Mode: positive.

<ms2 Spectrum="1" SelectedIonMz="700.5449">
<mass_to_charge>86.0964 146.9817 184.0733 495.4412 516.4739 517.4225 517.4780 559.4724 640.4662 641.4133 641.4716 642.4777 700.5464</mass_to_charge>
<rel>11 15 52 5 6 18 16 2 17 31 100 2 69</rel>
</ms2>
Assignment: The ion is C37H77N2NaO6P+. The selected precursor is its M+1 isotope peak. Observed at 392 s. CE 23.

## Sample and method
Species: Homo sapiens
Acquired on: Thermo Orbitrap Exploris 240
Time: 48 hours post infection
Material: cultured fibroblast cells
Treatment: mock infection
Strain: HFF-hTERT fibroblasts
Sample metadata: infection status: Uninfected
Title: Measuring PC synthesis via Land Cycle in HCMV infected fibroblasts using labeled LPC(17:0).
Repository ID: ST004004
